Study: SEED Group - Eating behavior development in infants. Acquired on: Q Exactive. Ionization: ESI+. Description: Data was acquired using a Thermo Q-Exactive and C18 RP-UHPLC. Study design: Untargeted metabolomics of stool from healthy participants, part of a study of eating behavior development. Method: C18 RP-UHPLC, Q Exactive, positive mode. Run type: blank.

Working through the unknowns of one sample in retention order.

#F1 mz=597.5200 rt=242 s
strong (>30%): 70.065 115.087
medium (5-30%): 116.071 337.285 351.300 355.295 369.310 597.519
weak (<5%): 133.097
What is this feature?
C35H69N2O5+; most likely C35H68N2O5 as [M+H]+. No structure assigned. Class: Carboxylic acids and derivatives.
Annotated peaks: m/z 597.519 C35H69N2O5+ precursor; m/z 369.310 C21H41N2O3+; m/z 355.295 C20H39N2O3+; m/z 351.300 C21H39N2O2+; m/z 337.285 C20H37N2O2+; m/z 116.071 C5H10NO2+; m/z 115.087 C5H11N2O+; m/z 70.065 C4H8N+
Possible structures for C35H68N2O5 [M+H]+ (probability): CCCCCCCCCCCCC(CC(=O)NC(CCCN)C(=O)O)OC(=O)CCCCCCCCCCCC(C)C (in silico) (0.10); CC(C)CCCCCCCCCCCC(=O)OC(CCCCCCCCCC(C)C)CC(=O)NC(CCCN)C(=O)O (in silico) (0.05); CCCCCCCCCCCCCCC(=O)OC(CCCCCCC)CCCCCCC(=O)NC(CCCN)C(=O)O (0.03); 5-amino-2-(9-undecanoyloxynonadecanoylamino)pentanoic acid, CCCCCCCCCCC(=O)OC(CCCCCCCCCC)CCCCCCCC(=O)NC(CCCN)C(=O)O (0.03); something else (0.79)

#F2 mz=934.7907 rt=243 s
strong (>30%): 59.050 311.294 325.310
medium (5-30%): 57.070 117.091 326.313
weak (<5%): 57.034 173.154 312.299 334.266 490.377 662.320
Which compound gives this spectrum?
Fragments with one fitting formula: 117.091 C6H13O2+, 59.050 C3H7O+. No formula scored well. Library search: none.

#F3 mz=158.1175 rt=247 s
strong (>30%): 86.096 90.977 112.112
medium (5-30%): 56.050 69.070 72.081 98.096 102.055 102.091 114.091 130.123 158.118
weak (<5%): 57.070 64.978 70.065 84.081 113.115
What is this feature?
C8H16NO2+; most likely C8H15NO2 as [M+H]+. No structure assigned. Class: Carboxylic acids and derivatives.
Annotated peaks: m/z 158.118 C8H16NO2+ precursor; m/z 130.123 C7H16NO+ loss of CO; m/z 114.091 C6H12NO+ loss of C2H4O; m/z 112.112 C7H14N+ loss of CH2O2; m/z 102.091 C5H12NO+ loss of C3H4O; m/z 102.055 C4H8NO2+ loss of C4H8; m/z 98.096 C6H12N+ loss of C2H4O2; m/z 86.096 C5H12N+ loss of C3H4O2; m/z 72.081 C4H10N+ loss of C4H6O2; m/z 69.070 C5H9+ loss of C3H7NO2; m/z 57.070 C4H9+; m/z 56.050 C3H6N+
Possible structures for C8H15NO2 [M+H]+ (probability): 2-(ethenylamino)-4-methylpentanoic acid, C=CNC(CC(C)C)C(=O)O (0.07); 2-methyl-4-(2-methylpropyl)-1,3-oxazolidin-5-one, CC(C)CC1NC(C)OC1=O (0.07); something else (0.86)

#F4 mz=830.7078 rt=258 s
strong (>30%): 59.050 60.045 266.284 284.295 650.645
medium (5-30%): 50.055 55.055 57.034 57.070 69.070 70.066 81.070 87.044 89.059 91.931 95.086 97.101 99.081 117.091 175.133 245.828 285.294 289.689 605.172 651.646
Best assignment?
Tentatively the lipid HexCer 42:0;O3 (C48H95NO9, [M+H]+).
Annotated peaks: m/z 650.645 C42H84NO3+; m/z 284.295 C18H38NO+; m/z 266.284 C18H36N+; m/z 175.133 C9H19O3+; m/z 117.091 C6H13O2+; m/z 99.081 C6H11O+; m/z 97.101 C7H13+; m/z 95.086 C7H11+; m/z 87.044 C4H7O2+; m/z 81.070 C6H9+; m/z 70.066 C4H8N+; m/z 69.070 C5H9+; m/z 60.045 C2H6NO+; m/z 59.050 C3H7O+; m/z 57.070 C4H9+; m/z 57.034 C3H5O+; m/z 55.055 C4H7+

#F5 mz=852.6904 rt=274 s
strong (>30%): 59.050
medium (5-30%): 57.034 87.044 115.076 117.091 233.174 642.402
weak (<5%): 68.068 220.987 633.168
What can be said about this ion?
Fragments with one fitting formula: 117.091 C6H13O2+, 87.044 C4H7O2+. No formula scored well. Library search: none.

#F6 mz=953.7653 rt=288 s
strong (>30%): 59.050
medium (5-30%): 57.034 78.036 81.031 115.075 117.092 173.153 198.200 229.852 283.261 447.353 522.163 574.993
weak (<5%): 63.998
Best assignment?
Fragments with one fitting formula: 173.153 C10H21O2+, 115.075 C6H11O2+, 59.050 C3H7O+. No formula scored well. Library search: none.

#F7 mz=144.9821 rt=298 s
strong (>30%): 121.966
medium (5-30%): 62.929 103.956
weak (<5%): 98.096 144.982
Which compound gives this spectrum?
Likely inorganic or metal-containing ion.

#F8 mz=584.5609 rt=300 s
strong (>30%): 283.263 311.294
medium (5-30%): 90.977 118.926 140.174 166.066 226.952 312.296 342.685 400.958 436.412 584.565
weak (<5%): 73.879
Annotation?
Ranked ion formulas (unconfirmed): C36H74NO4+ 0.90. Assuming C36H74NO4+: peaks explained: 311.294 C20H39O2+, 283.263 C18H35O2+. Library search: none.

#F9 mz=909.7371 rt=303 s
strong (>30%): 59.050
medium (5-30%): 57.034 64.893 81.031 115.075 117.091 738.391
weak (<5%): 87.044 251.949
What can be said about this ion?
Fragments with one fitting formula: 117.091 C6H13O2+, 115.075 C6H11O2+, 59.050 C3H7O+. No formula scored well. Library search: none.

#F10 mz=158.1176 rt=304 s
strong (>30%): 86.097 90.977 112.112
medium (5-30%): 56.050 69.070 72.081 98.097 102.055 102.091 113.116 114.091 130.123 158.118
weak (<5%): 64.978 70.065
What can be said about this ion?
C8H16NO2+; most likely C8H15NO2 as [M+H]+. No structure assigned. Class: Carboxylic acids and derivatives.
Annotated peaks: m/z 158.118 C8H16NO2+ precursor; m/z 130.123 C7H16NO+ loss of CO; m/z 114.091 C6H12NO+ loss of C2H4O; m/z 112.112 C7H14N+ loss of CH2O2; m/z 102.091 C5H12NO+ loss of C3H4O; m/z 102.055 C4H8NO2+ loss of C4H8; m/z 98.097 C6H12N+ loss of C2H4O2; m/z 86.097 C5H12N+ loss of C3H4O2; m/z 72.081 C4H10N+ loss of C4H6O2; m/z 70.065 C4H8N+ loss of C4H8O2; m/z 69.070 C5H9+ loss of C3H7NO2; m/z 56.050 C3H6N+
Possible structures for C8H15NO2 [M+H]+ (probability): 2-(ethenylamino)-4-methylpentanoic acid, C=CNC(CC(C)C)C(=O)O (0.07); 2-methyl-4-(2-methylpropyl)-1,3-oxazolidin-5-one, CC(C)CC1NC(C)OC1=O (0.07); something else (0.86)

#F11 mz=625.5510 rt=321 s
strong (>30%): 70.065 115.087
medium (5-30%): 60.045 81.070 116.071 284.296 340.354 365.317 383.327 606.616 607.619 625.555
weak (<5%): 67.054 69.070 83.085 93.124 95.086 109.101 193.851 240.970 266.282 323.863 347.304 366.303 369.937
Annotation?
C37H73N2O5+; most likely C37H72N2O5 as [M+H]+. No structure assigned. Class: Carboxylic acids and derivatives.
Annotated peaks: m/z 625.555 C37H73N2O5+ precursor; m/z 383.327 C22H43N2O3+; m/z 365.317 C22H41N2O2+; m/z 284.296 C18H38NO+; m/z 116.071 C5H10NO2+; m/z 115.087 C5H11N2O+; m/z 83.085 C6H11+; m/z 81.070 C6H9+; m/z 70.065 C4H8N+; m/z 67.054 C5H7+; m/z 60.045 C2H6NO+
Possible structures for C37H72N2O5 [M+H]+ (probability): Ornithine-containing lipid, CC(C)CCCCCCCCCCCC(=O)OC(CCCCCCCCCCCC(C)C)CC(=O)NC(CCCN)C(=O)O (0.19); CCCCCCCCCCCCCCC(CC(=O)NC(CCCN)C(=O)O)OC(=O)CCCCCCCCCCCC(C)C (in silico) (0.05); something else (0.76)

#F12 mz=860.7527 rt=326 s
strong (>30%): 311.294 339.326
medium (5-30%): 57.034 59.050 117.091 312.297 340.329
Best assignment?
Fragments with one fitting formula: 117.091 C6H13O2+, 59.050 C3H7O+, 57.034 C3H5O+. No formula scored well. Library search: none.

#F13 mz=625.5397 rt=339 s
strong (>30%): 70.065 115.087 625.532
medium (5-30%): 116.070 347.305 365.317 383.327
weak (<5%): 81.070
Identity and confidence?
Fragments with one fitting formula: 116.070 C5H10NO2+, 115.087 C5H11N2O+, 70.065 C4H8N+. No formula scored well. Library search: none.

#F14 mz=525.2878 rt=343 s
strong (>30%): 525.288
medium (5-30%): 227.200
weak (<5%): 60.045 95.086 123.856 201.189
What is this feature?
[M+Na]+ of C22H46O12, probably undecaethylene glycol, OCCOCCOCCOCCOCCOCCOCCOCCOCCOCCOCCO. Class: Organooxygen compounds. Another ion of the same compound would help confirm this.
Annotated peaks: m/z 525.288 C22H46NaO12+ precursor; m/z 227.200 C14H27O2+; m/z 95.086 C7H11+

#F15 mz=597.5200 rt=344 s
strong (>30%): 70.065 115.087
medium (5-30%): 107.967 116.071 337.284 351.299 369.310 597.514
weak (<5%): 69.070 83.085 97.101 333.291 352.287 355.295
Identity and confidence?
C35H69N2O5+; most likely C35H68N2O5 as [M+H]+. No structure assigned. Class: Carboxylic acids and derivatives.
Annotated peaks: m/z 597.514 C35H69N2O5+ precursor; m/z 369.310 C21H41N2O3+; m/z 355.295 C20H39N2O3+; m/z 337.284 C20H37N2O2+; m/z 116.071 C5H10NO2+; m/z 115.087 C5H11N2O+; m/z 97.101 C7H13+; m/z 70.065 C4H8N+; m/z 69.070 C5H9+
Possible structures for C35H68N2O5 [M+H]+ (probability): CCCCCCCCCCCCC(CC(=O)NC(CCCN)C(=O)O)OC(=O)CCCCCCCCCCCC(C)C (in silico) (0.10); CC(C)CCCCCCCCCCCC(=O)OC(CCCCCCCCCC(C)C)CC(=O)NC(CCCN)C(=O)O (in silico) (0.05); CCCCCCCCCCCCCCC(=O)OC(CCCCCCC)CCCCCCC(=O)NC(CCCN)C(=O)O (0.03); 5-amino-2-(9-undecanoyloxynonadecanoylamino)pentanoic acid, CCCCCCCCCCC(=O)OC(CCCCCCCCCC)CCCCCCCC(=O)NC(CCCN)C(=O)O (0.03); something else (0.79)

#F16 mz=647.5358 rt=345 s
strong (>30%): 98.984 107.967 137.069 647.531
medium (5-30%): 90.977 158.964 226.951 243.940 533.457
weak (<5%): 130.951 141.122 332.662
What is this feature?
Likely inorganic or metal-containing ion.
